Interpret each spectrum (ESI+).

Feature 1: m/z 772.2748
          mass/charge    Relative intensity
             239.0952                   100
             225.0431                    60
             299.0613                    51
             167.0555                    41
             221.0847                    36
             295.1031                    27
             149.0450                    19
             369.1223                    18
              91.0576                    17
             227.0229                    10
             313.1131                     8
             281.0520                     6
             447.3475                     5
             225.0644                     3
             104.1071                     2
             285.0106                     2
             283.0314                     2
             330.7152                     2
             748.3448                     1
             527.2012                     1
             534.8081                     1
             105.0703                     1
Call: Likely siloxane background ion. Confidence 0.95. It comes off at 660 s.

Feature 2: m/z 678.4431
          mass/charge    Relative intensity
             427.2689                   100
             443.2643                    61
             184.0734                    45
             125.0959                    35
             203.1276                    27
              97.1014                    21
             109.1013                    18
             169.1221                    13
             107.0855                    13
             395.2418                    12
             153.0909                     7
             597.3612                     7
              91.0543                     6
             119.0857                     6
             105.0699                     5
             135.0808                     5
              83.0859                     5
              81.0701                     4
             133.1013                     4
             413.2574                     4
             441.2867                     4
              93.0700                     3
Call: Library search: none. Formula: undetermined. Fragments with one fitting formula: 169.1221 C10H17O2+, 125.0959 C8H13O+, 119.0857 C9H11+, 109.1013 C8H13+, 107.0855 C8H11+, 105.0699 C8H9+, 97.1014 C7H13+, 91.0543 C7H7+. It comes off at 660 s.

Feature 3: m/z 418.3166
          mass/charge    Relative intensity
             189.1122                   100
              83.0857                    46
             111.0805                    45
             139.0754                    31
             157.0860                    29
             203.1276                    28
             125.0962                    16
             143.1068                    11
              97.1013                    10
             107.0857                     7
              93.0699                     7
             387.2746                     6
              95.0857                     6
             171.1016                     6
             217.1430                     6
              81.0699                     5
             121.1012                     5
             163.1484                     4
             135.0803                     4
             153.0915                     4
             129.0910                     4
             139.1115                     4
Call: Assigned ions: 189.1122 C9H17O4+, 139.0754 C8H11O2+, 111.0805 C7H11O+, 83.0857 C6H11+. Ion C22H44NO6+, likely [M+NH4]+ of C22H40O6; structure open. Confidence 0.87. It comes off at 661 s.

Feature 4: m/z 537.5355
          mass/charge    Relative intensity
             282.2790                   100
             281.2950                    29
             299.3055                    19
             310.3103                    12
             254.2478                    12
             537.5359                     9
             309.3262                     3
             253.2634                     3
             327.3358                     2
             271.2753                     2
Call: Fragments: 310.3103 C20H40NO+, 299.3055 C18H39N2O+, 282.2790 C18H36NO+, 281.2950 C18H37N2+. Tentatively N-[2-(hexadecanoylamino)ethyl]hexadecanamide, CCCCCCCCCCCCCCCC(=O)NCCNC(=O)CCCCCCCCCCCCCCC or a related isomer (C34H68N2O2, [M+H]+). Likely class: Fatty Acyls. Confidence 0.57. It comes off at 662 s.
Possible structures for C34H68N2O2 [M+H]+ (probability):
- N-[2-(hexadecanoylamino)ethyl]hexadecanamide, CCCCCCCCCCCCCCCC(=O)NCCNC(=O)CCCCCCCCCCCCCCC 0.57
- CCCCCCCCCCCCCCCCCC(=O)NCCNC(=O)CCCCCCCCCCCCC (in silico) 0.04
- something else 0.39

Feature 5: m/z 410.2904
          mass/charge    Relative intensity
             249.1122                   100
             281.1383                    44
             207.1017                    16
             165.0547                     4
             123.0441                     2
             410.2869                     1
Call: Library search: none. Ranked ion formulas (unconfirmed): C23H40NO5+, score 0.15. It comes off at 663 s.

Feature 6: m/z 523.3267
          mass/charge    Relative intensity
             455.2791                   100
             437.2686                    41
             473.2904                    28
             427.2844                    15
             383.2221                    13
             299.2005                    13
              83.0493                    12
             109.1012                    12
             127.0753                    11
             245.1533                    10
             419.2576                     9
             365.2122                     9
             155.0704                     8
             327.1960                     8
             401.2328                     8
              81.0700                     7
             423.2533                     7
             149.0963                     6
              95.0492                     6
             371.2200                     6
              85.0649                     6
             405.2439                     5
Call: Fragments: 455.2791 C28H39O5+, 437.2686 C28H37O4+. Ion C29H47O8+, likely [M+H]+ of C29H46O8; structure open. Confidence 0.89. It comes off at 665 s.

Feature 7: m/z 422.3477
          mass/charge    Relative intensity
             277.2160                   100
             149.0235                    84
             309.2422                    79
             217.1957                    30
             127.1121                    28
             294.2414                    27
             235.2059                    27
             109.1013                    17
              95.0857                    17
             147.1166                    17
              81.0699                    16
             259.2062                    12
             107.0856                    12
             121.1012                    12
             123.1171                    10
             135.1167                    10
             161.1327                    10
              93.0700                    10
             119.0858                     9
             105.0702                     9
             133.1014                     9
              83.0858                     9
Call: Ion C22H48NO6+, likely [M+NH4]+ of C22H44O6; structure open. This scan alone may not settle the call. Confidence 0.78. It comes off at 667 s.
Possible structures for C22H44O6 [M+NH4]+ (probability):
- 2-[2-[2-(2-dodecoxyethoxy)ethoxy]ethoxy]ethyl acetate, CCCCCCCCCCCCOCCOCCOCCOCCOC(C)=O 0.19
- methyl 3-[2-[2-(2-dodecoxyethoxy)ethoxy]ethoxy]propanoate, CCCCCCCCCCCCOCCOCCOCCOCCC(=O)OC 0.11
- something else 0.70

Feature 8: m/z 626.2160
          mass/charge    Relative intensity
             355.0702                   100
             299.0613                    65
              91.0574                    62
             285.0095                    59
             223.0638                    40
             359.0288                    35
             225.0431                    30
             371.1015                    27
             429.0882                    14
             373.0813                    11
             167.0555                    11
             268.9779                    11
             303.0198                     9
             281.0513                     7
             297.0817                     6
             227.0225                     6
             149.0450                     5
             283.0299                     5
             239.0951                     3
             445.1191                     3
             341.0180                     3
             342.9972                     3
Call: Likely siloxane background ion. Confidence 0.95. It comes off at 668 s.

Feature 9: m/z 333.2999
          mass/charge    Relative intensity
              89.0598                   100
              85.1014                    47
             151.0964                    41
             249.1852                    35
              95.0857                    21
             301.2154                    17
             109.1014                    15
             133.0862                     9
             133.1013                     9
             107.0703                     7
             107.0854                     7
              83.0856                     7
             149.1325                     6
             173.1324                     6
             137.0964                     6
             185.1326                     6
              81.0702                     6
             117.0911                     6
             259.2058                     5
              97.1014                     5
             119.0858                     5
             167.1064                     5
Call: Fragment formulas: 151.0964 C6H15O4+, 109.1014 C8H13+, 107.0854 C8H11+, 107.0703 C4H11O3+, 95.0857 C7H11+, 85.1014 C6H13+. Tentatively 2-[2-(2-tridecoxyethoxy)ethoxy]ethanol, CCCCCCCCCCCCCOCCOCCOCCO or a related isomer (C19H40O4, [M+H]+). Likely class: Organooxygen compounds. Confidence 0.51. It comes off at 669 s.
Possible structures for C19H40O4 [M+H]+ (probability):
- 2-[2-(2-tridecoxyethoxy)ethoxy]ethanol, CCCCCCCCCCCCCOCCOCCOCCO 0.27
- something else 0.73

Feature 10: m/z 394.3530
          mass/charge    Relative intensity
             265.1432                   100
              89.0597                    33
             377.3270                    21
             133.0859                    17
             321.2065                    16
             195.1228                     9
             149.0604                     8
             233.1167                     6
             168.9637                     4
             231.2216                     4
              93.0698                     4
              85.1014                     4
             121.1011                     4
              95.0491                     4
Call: Fragments: 377.3270 C21H45O5+, 195.1228 C8H19O5+, 93.0698 C7H9+, 85.1014 C6H13+. Ion C21H48NO5+, likely [M+NH4]+ of C21H44O5; structure open. Much of the strong signal is not assigned to this ion. It comes off at 669 s.

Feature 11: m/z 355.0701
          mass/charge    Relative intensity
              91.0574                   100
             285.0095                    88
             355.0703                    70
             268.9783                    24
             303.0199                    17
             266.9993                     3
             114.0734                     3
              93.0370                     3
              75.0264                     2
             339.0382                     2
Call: Likely siloxane background ion. Confidence 0.95. It comes off at 670 s.

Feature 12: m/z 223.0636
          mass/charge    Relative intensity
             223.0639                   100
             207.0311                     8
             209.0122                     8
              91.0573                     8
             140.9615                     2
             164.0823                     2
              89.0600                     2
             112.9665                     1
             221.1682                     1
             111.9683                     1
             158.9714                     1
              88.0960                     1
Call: Probably not a sample metabolite as such: iron adduct ion, FeC8H18NONa+. Confidence 0.70. It comes off at 671 s.

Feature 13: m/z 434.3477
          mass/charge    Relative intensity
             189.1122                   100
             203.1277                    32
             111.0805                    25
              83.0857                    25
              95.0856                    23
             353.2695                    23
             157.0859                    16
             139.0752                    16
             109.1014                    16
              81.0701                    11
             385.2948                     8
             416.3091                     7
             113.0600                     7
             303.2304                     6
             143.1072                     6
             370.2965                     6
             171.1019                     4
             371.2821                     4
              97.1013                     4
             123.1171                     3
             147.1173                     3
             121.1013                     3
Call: Main product ions: 353.2695 C21H37O4+, 203.1277 C10H19O4+, 189.1122 C9H17O4+, 111.0805 C7H11O+, 95.0856 C7H11+, 83.0857 C6H11+. Ion C23H48NO6+, likely [M+NH4]+ of C23H44O6; structure open. Confidence 0.88. It comes off at 671 s.

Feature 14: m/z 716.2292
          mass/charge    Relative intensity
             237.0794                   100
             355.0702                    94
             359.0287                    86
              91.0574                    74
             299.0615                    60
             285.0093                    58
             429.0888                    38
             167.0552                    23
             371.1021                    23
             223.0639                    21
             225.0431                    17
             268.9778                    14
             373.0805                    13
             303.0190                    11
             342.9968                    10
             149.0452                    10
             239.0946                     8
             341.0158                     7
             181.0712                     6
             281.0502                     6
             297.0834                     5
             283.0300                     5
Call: Likely siloxane background ion. Confidence 0.95. It comes off at 672 s.

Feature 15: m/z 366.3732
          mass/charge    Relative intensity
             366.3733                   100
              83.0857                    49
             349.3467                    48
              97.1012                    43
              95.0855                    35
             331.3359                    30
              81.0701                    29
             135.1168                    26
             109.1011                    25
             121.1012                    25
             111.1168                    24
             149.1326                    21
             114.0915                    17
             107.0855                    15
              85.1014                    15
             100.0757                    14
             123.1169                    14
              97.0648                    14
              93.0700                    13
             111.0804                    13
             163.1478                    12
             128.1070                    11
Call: Main product ions: 349.3467 C24H45O+, 83.0857 C6H11+. Ion C24H48NO+, likely [M+H]+ of C24H47NO; structure open. Likely class: Fatty Acyls. Confidence 0.93. It comes off at 672 s.

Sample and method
Source given for the study: environmental samples
Mass spectrometer: Q Exactive
Study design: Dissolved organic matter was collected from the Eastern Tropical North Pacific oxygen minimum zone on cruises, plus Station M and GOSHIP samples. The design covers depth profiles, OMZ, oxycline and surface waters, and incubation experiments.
Extract: solid phase extraction (PPL), methanol
Material: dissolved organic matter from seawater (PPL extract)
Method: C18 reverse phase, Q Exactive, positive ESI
Study: Lab ETNP 2017 and 2018
